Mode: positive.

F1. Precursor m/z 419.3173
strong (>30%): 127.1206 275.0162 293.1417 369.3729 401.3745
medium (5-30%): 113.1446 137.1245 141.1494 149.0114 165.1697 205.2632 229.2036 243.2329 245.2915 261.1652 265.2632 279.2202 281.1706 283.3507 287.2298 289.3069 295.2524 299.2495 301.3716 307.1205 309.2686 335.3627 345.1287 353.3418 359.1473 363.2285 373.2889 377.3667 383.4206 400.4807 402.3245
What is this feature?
The ion is C26H43O4+. This scan alone may not settle the call. Much of the strong signal is not assigned to this ion. RT 13.9 min.

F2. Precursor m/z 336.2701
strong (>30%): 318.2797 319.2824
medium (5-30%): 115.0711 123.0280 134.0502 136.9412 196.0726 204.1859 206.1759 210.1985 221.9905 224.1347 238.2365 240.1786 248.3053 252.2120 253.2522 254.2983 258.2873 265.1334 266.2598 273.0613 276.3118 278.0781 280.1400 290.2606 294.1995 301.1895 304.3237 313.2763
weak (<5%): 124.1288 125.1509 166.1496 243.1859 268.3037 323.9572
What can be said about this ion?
Best ion formula, uncertain: C24H34N+. This scan alone may not settle the call. Much of the strong signal is not assigned to this ion. RT 13.9 min.

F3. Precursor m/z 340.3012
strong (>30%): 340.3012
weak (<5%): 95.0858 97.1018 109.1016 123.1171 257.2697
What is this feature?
Best ion formula, uncertain: C24H38N+. This scan alone may not settle the call. (p = 0.72). RT 14.0 min.
Annotated peaks: 340.3012 C24H38N+ precursor; 123.1171 C9H15+; 109.1016 C8H13+; 97.1018 C7H13+; 95.0858 C7H11+

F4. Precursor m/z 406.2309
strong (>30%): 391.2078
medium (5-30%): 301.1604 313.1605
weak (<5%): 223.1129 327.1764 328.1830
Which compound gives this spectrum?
Tentative formulas, best first: C27H33ClN+ (score 0.15, explains 100%). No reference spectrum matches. RT 14.0 min.

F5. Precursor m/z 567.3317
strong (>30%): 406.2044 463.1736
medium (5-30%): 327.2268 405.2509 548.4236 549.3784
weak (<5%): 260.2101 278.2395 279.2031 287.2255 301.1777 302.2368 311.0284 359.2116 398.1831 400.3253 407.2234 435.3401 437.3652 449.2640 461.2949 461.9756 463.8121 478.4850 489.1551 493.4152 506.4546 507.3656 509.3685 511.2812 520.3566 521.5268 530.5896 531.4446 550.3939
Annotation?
Best ion formula, uncertain: C29H52KO8+. Another ion of the same compound would help confirm this. Much of the strong signal is not assigned to this ion. RT 14.0 min.

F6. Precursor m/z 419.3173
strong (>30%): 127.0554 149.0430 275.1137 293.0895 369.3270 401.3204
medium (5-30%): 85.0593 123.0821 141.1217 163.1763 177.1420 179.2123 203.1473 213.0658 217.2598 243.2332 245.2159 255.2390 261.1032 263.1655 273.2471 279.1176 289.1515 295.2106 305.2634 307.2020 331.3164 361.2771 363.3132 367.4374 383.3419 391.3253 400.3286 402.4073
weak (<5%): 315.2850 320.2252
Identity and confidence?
The ion is C26H43O4+. This scan alone may not settle the call. Much of the strong signal is not assigned to this ion. RT 14.0 min.

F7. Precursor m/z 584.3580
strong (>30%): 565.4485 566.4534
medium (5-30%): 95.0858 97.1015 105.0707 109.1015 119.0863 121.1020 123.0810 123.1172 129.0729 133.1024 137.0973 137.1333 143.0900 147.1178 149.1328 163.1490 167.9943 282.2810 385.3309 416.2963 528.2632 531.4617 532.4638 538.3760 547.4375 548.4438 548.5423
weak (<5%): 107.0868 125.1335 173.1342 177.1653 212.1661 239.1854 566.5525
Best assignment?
Fragments with one fitting formula: 163.1490 C12H19+, 149.1328 C11H17+, 147.1178 C11H15+, 137.1333 C10H17+, 123.1172 C9H15+, 123.0810 C8H11O+, 121.1020 C9H13+, 119.0863 C9H11+, 109.1015 C8H13+, 105.0707 C8H9+, 97.1015 C7H13+, 95.0858 C7H11+. No confident formula. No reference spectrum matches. RT 14.1 min.

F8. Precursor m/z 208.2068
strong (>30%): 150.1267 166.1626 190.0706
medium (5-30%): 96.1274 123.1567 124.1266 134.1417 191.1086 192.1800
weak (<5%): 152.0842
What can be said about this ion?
Best ion formula, uncertain: C14H26N+. This scan alone may not settle the call. Much of the strong signal is not assigned to this ion. RT 14.1 min.

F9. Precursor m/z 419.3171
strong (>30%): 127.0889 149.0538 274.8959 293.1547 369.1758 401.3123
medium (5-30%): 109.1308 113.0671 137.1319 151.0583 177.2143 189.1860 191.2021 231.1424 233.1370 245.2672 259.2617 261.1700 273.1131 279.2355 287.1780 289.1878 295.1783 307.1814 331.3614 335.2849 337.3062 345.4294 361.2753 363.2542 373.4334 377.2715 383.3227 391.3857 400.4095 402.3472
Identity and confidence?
Best ion formula, uncertain: C26H43O4+. Much of the strong signal is not assigned to this ion. RT 14.2 min.

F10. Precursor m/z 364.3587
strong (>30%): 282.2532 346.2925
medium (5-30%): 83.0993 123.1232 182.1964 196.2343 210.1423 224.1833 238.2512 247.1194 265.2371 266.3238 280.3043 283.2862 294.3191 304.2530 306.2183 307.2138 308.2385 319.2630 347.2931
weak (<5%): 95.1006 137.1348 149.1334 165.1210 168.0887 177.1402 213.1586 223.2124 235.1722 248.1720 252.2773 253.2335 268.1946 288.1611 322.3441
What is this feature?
The ion is C24H46NO+. This scan alone may not settle the call. Much of the strong signal is not assigned to this ion. RT 14.2 min.

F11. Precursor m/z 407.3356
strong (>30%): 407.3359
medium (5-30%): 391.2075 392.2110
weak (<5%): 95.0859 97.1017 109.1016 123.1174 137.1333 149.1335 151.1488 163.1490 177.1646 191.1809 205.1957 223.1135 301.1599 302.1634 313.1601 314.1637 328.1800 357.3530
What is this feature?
Fragments with one fitting formula: 123.1174 C9H15+, 109.1016 C8H13+. No confident formula. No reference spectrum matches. RT 14.2 min.

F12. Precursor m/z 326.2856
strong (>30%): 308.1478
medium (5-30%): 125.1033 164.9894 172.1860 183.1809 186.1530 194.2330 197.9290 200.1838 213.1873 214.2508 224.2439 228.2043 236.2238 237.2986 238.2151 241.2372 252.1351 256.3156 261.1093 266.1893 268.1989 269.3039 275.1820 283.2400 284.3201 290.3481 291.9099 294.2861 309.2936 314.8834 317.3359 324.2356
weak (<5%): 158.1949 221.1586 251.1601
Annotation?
Best ion formula, uncertain: C23H36N+. This scan alone may not settle the call. Much of the strong signal is not assigned to this ion. RT 14.2 min.

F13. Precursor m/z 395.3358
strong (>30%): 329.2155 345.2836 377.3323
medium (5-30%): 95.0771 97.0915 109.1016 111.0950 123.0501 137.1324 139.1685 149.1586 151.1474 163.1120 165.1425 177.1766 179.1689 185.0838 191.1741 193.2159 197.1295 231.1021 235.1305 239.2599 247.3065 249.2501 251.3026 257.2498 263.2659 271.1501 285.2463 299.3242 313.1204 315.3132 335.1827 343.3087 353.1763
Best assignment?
Fragments with one fitting formula: 137.1324 C10H17+, 109.1016 C8H13+. No confident formula. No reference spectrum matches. RT 14.2 min.

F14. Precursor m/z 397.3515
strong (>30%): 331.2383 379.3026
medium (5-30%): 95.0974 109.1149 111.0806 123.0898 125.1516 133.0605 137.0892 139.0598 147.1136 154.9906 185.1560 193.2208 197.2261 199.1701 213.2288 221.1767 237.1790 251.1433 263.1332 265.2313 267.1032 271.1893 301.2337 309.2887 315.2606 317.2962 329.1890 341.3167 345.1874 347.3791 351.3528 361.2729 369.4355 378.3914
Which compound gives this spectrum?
Fragments with one fitting formula: 147.1136 C6H15N2O2+, 111.0806 C7H11O+. No confident formula. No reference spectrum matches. RT 14.2 min.

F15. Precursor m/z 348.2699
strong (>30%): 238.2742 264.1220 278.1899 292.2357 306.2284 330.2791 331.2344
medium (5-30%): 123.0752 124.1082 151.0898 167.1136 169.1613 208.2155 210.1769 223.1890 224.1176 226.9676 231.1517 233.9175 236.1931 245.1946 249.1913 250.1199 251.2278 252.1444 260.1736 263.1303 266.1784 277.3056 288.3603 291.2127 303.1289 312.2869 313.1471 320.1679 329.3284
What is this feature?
The ion is C25H34N+. This scan alone may not settle the call. Much of the strong signal is not assigned to this ion. RT 14.2 min.

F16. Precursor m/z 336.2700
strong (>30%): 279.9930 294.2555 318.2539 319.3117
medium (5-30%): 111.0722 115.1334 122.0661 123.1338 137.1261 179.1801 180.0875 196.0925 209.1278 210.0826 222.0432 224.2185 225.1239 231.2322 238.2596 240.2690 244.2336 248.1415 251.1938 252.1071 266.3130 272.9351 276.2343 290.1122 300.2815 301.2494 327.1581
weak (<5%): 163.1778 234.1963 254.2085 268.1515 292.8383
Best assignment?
The ion is C24H34N+. This scan alone may not settle the call. Much of the strong signal is not assigned to this ion. RT 14.2 min.

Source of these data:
Source: Homo sapiens
MS platform: LTQ Orbitrap Velos
Preparation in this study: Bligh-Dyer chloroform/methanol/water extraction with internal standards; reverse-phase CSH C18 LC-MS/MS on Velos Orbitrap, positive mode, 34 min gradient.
Sample: treatment: SARS-CoV-2 infection (USA-WA1/2020); strain: HEK293T-ACE2; material: cells; time: 24 h
Title: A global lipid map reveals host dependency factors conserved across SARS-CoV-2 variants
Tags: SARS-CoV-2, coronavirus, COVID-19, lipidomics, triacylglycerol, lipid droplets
